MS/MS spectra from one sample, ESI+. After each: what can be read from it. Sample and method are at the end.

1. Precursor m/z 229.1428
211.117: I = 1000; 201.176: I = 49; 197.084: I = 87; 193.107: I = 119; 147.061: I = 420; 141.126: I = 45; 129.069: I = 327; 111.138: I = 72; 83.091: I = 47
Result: Ion formula probably C12H21O4+. A better scan would help confirm this. Some main peaks are unassigned, so the spectrum may be mixed. RT = 617 s

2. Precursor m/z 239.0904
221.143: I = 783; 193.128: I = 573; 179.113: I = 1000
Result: The ion is C12H15O5+. A better scan would help confirm this. Some main peaks are unassigned, so the spectrum may be mixed. RT = 618 s

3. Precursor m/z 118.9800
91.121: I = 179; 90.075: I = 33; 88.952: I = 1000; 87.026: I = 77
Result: Likely inorganic or metal-containing ion. A better scan would help confirm this. Estimated probability 0.78. RT = 615 s

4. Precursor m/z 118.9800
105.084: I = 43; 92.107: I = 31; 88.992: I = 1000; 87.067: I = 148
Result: Likely inorganic or metal-containing ion. A better scan would help confirm this. Estimated probability 0.78. RT = 617 s

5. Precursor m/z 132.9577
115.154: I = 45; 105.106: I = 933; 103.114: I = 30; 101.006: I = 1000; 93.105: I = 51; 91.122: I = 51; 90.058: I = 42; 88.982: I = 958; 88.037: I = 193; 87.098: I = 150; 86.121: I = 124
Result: Likely inorganic or metal-containing ion. A better scan would help confirm this. Estimated probability 0.75. RT = 616 s

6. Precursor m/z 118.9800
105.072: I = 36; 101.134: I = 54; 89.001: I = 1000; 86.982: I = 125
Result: Likely inorganic or metal-containing ion. A better scan would help confirm this. Estimated probability 0.78. RT = 616 s

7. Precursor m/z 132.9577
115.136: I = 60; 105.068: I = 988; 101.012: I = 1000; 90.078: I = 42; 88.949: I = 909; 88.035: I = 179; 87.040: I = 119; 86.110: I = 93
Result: Likely inorganic or metal-containing ion. A better scan would help confirm this. Estimated probability 0.71. RT = 617 s

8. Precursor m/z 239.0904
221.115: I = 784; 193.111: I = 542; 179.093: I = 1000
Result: Ion formula probably C12H15O5+. A better scan would help confirm this. Some main peaks are unassigned, so the spectrum may be mixed. RT = 614 s

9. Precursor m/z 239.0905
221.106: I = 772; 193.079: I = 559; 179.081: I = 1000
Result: Ion formula probably C12H15O5+. A better scan would help confirm this. Some main peaks are unassigned, so the spectrum may be mixed. RT = 615 s

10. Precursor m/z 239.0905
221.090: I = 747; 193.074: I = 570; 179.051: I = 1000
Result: Ion formula probably C12H15O5+. A better scan would help confirm this. Some main peaks are unassigned, so the spectrum may be mixed. RT = 617 s

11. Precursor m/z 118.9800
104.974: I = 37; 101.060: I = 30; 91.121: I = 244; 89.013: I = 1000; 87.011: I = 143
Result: Likely inorganic or metal-containing ion. A better scan would help confirm this. Estimated probability 0.78. RT = 614 s

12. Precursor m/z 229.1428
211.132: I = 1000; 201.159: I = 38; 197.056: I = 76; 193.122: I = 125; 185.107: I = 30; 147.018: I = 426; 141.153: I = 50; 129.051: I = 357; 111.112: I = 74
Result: Ion formula probably C12H21O4+. Estimated probability 0.64. RT = 614 s.
Fragment ions: m/z 211.132 C12H19O3+ (H2O lost); m/z 193.122 C12H17O2+ (2 H2O lost)

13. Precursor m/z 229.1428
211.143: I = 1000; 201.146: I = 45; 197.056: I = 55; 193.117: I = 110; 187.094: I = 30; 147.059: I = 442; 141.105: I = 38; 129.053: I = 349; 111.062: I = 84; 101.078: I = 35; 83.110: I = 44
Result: Ion formula probably C12H21O4+. A better scan would help confirm this. Some main peaks are unassigned, so the spectrum may be mixed. RT = 616 s

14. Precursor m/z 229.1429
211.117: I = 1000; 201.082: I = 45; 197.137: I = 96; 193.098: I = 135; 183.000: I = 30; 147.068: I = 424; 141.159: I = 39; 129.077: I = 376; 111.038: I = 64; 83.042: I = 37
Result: The ion is C12H21O4+. A better scan would help confirm this. Some main peaks are unassigned, so the spectrum may be mixed. RT = 615 s

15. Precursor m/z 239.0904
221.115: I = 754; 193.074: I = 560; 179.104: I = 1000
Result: Ion formula probably C12H15O5+. A better scan would help confirm this. Some main peaks are unassigned, so the spectrum may be mixed. RT = 616 s

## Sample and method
Sample origin: Homo sapiens
MS platform: LTQ Orbitrap Velos (Thermo Scientific)
Preparation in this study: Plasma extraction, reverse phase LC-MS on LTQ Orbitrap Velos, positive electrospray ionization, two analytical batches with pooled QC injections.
Material: maternal plasma
Data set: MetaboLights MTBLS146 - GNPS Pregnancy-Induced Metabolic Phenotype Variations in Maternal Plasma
Tags: Homo sapiens
